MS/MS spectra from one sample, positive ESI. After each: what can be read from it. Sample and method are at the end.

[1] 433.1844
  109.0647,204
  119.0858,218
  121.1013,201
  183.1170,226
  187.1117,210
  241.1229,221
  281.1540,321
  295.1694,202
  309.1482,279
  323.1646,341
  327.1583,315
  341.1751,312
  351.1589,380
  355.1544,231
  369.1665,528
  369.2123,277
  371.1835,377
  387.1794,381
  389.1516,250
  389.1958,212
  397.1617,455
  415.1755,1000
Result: Losses from the precursor: CO2 to 389.1958, CH2O2 to 387.1794. Low-mass fragments fit 121.1013 C9H13+, 119.0858 C9H11+, 109.0647 C7H9O+. RT 384 s.

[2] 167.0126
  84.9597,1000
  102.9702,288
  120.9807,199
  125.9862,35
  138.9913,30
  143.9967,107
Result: Likely inorganic or metal-containing ion. Estimated probability 0.80. RT 400 s.

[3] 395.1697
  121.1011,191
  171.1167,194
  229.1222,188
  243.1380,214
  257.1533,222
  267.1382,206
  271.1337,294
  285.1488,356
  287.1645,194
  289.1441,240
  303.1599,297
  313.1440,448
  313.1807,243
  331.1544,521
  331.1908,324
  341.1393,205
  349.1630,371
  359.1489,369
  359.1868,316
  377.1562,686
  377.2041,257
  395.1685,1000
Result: Losses from the precursor: 2 H2O to 359.1489, 3 H2O to 341.1393, CH2O2 + H2O to 331.1544. Assigned ions: 359.1489 C20H23O6+, 331.1544 C19H23O5+, 313.1440 C19H21O4+, 303.1599 C18H23O4+, 285.1488 C18H21O3+, 271.1337 C17H19O3+. Likely formula C20H26O8 ([M+H]+, ion C20H27O8+). Estimated probability 0.87. RT 395 s.

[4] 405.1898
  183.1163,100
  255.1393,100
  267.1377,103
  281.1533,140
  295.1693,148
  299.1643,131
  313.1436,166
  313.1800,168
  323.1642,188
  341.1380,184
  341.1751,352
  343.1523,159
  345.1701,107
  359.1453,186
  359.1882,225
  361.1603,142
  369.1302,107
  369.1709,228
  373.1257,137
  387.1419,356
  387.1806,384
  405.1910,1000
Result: Losses from the precursor: CH2O2 + H2O to 341.1751. Fragments: 387.1806 C22H27O6+, 341.1751 C21H25O4+, 323.1642 C21H23O3+. Likely formula C22H28O7 ([M+H]+, ion C22H29O7+). Estimated probability 0.83. RT 380 s.

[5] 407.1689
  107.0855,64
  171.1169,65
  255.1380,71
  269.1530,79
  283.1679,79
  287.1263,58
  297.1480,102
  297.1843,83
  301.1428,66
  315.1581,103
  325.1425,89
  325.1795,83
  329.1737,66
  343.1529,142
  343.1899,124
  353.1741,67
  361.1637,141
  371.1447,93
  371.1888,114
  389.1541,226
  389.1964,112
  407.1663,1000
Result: Losses from the precursor: CH2O2 to 361.1637, CH2O2 + H2O to 343.1529. Low-mass fragments fit 171.1169 C13H15+, 107.0855 C8H11+. RT 400 s.

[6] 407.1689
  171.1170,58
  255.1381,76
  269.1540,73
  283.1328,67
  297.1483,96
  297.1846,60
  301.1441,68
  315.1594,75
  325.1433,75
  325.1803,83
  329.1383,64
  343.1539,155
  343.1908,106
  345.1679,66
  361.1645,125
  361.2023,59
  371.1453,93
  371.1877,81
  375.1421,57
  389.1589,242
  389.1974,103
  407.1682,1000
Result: Losses from the precursor: H2O to 389.1589, CH4O to 375.1421, CH2O2 to 361.1645, CH2O2 + H2O to 343.1539. Assigned ions: 389.1589 C21H25O7+, 343.1539 C20H23O5+. Likely formula C21H26O8 ([M+H]+, ion C21H27O8+). Estimated probability 0.83. RT 387 s.

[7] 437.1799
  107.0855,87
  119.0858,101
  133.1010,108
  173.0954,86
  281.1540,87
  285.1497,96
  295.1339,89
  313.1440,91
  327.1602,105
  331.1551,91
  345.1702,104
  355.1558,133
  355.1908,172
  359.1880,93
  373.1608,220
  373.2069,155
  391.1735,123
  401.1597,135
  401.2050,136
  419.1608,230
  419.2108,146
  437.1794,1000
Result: Losses from the precursor: 2 H2O to 401.1597, CH2O2 to 391.1735. Peaks explained: 401.1597 C22H25O7+, 345.1702 C20H25O5+, 327.1602 C20H23O4+, 133.1010 C10H13+. Likely formula C22H28O9 ([M+H]+, ion C22H29O9+). Class: Prenol lipids. Estimated probability 0.87. RT 387 s.

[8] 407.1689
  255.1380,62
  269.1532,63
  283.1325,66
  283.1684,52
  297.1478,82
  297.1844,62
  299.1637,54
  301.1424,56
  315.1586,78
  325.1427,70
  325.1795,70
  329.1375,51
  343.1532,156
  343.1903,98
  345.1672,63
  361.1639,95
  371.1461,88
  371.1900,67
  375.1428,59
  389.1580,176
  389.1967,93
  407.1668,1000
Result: Losses from the precursor: H2O to 389.1580, CH4O to 375.1428, CH2O2 to 361.1639, CH2O2 + H2O to 343.1532. Tentative formulas, best first: C21H27O8+, score 0.85. If right, neutral C21H26O8, [M+H]+. Assuming C21H27O8+: fragments: 389.1580 C21H25O7+, 361.1639 C20H25O6+, 343.1532 C20H23O5+, 297.1478 C19H21O3+. RT 393 s.

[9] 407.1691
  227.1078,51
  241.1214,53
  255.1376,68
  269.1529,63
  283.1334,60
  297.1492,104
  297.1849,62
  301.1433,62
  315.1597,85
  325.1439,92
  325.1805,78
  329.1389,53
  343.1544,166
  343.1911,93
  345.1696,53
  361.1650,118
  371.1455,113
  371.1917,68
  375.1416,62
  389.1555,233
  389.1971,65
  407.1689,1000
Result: Losses from the precursor: CH2O2 + H2O to 343.1544. Assigned ions: 361.1650 C20H25O6+, 343.1544 C20H23O5+, 325.1439 C20H21O4+, 315.1597 C19H23O4+, 297.1492 C19H21O3+, 255.1376 C17H19O2+. Likely formula C21H26O8 ([M+H]+, ion C21H27O8+). Estimated probability 0.83. RT 381 s.

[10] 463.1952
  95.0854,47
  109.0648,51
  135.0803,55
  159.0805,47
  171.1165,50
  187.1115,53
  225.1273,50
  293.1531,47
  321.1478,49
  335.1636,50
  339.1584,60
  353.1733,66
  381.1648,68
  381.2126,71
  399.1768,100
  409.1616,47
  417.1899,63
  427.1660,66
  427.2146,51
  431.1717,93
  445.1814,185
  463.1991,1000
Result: Losses from the precursor: CH2O2 to 417.1899. Low-mass fragments fit 171.1165 C13H15+, 135.0803 C9H11O+, 109.0648 C7H9O+, 95.0854 C7H11+. RT 395 s.

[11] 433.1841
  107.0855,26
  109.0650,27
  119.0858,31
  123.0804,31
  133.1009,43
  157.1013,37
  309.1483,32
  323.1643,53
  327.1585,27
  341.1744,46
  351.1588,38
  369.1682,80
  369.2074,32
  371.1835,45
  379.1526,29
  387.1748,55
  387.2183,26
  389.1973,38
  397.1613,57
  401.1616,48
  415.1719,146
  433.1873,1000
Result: Losses from the precursor: 3 H2O to 379.1526, CH2O2 + H2O to 369.1682. Likely formula C23H28O8 ([M+H]+, ion C23H29O8+). This scan alone may not settle the call. Estimated probability 0.73. RT 402 s.
Possible structures for C23H28O8 [M+H]+ (probability): CC1(C)OC(=O)C=CC2(C)C1CC(=O)C1(C)C2CCC2(C)C(C(=O)O)OC(=O)C3OC321, p=0.16 | none of these, p=0.84

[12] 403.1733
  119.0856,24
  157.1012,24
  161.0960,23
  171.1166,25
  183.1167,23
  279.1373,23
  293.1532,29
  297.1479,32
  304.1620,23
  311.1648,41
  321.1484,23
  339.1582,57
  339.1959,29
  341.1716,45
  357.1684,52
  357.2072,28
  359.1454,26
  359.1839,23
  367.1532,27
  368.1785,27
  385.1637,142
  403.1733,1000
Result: Losses from the precursor: H2O to 385.1637, 2 H2O to 367.1532, CH2O2 to 357.1684, CH2O2 + H2O to 339.1582. Tentative composition C22H27O7+. This scan alone may not settle the call. Estimated probability 0.57. RT 391 s.

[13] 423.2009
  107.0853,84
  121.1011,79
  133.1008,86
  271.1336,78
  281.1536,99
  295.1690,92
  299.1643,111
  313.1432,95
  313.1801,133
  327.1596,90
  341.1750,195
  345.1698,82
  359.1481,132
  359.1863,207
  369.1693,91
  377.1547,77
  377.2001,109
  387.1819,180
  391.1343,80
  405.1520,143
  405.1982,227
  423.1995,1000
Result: Losses from the precursor: 3 H2O to 369.1693. The ion is C22H31O8+. This ion alone may not settle the call. Estimated probability 0.97. RT 389 s.

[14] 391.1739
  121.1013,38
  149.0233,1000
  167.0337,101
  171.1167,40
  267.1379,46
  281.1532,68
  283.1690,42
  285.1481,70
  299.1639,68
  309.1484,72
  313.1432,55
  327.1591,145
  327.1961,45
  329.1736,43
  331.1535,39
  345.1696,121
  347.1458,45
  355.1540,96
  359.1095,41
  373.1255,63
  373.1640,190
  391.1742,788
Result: Losses from the precursor: H2O to 373.1640, CH2O2 to 345.1696, CH2O2 + H2O to 327.1591. Peaks explained: 373.1640 C21H25O6+, 327.1591 C20H23O4+, 149.0233 C8H5O3+. Likely formula C21H26O7 ([M+H]+, ion C21H27O7+). Estimated probability 0.81. RT 384 s.

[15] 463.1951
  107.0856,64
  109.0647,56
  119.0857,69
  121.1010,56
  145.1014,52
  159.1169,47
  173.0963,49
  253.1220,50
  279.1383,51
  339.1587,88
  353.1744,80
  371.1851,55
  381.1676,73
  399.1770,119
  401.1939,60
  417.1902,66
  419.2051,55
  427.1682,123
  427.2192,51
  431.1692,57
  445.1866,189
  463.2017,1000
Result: Losses from the precursor: CH4O to 431.1692, HCl to 427.2192, CO2 to 419.2051, CH2O2 to 417.1902. Low-mass fragments fit 145.1014 C11H13+, 121.1010 C9H13+, 119.0857 C9H11+, 109.0647 C7H9O+, 107.0856 C8H11+. RT 385 s.

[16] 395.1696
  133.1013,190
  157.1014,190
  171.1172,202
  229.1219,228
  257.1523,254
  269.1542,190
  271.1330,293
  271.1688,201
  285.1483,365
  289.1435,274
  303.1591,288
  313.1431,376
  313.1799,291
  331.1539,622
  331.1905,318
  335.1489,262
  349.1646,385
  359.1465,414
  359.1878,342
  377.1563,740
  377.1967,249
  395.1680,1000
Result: Losses from the precursor: CH2O2 to 349.1646, C2H4O2 to 335.1489, CH2O2 + H2O to 331.1539. Peaks explained: 349.1646 C19H25O6+, 331.1539 C19H23O5+, 313.1431 C19H21O4+. Likely formula C20H26O8 ([M+H]+, ion C20H27O8+). Estimated probability 0.86. RT 401 s.

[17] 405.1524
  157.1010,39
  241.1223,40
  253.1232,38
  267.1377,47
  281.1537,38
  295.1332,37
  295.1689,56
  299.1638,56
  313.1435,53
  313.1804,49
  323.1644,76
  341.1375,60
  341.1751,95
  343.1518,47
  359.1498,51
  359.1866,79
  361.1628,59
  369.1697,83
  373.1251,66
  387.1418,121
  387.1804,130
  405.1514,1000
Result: Losses from the precursor: H2O to 387.1418, CO2 to 361.1628, CH2O2 + H2O to 341.1375. Low-mass fragments fit 157.1010 C12H13+. RT 389 s.

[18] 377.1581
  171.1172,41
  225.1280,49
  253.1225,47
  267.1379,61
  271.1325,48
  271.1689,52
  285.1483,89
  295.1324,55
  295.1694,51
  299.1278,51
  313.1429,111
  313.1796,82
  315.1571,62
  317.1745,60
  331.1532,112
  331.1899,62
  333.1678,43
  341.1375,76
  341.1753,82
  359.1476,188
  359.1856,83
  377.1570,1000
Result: Losses from the precursor: H2O to 359.1476, 2 H2O to 341.1375, CH2O2 to 331.1532, CH2O2 + H2O to 313.1429. Tentative formulas, best first: C20H25O7+, score 0.82; C15H26ClN4O5+, score 0.08. Assuming C20H25O7+: fragments: 359.1476 C20H23O6+, 331.1532 C19H23O5+, 313.1429 C19H21O4+, 285.1483 C18H21O3+. RT 399 s.

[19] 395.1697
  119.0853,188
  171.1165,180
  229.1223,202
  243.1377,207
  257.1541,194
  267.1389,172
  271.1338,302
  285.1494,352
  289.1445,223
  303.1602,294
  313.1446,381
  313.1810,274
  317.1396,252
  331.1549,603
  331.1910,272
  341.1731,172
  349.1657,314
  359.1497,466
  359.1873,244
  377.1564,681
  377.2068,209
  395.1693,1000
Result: Losses from the precursor: 2 H2O to 359.1497, CH2O2 + H2O to 331.1549. Likely formula C20H26O8 ([M+H]+, ion C20H27O8+). Estimated probability 0.88. RT 389 s.

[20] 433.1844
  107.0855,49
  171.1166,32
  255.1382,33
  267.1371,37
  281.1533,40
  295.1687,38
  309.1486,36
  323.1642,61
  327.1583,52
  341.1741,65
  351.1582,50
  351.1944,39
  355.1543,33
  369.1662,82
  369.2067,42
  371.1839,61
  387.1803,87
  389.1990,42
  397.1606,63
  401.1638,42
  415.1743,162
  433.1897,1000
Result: Losses from the precursor: H2O to 415.1743. Low-mass fragments fit 171.1166 C13H15+, 107.0855 C8H11+. RT 390 s.

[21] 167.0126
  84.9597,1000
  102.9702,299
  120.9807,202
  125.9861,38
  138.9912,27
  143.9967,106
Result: Likely inorganic or metal-containing ion. Estimated probability 0.80. RT 394 s.

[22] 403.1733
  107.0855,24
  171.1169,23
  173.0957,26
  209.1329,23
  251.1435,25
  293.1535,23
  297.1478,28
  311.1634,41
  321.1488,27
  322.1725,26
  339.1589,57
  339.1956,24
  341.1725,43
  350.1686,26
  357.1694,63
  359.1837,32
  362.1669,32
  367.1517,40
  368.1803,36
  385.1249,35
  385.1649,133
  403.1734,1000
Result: Losses from the precursor: 2 H2O to 367.1517, CO2 to 359.1837. Tentative composition C22H27O7+. This scan alone may not settle the call. Estimated probability 0.65. RT 385 s.

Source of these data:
Source given for the study: environmental samples
Instrument: Q Exactive
Sample: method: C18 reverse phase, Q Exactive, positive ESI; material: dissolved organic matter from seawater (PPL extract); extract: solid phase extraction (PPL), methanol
Title: Lab ETNP 2017 and 2018
Tags: DOM, marine metabolomes
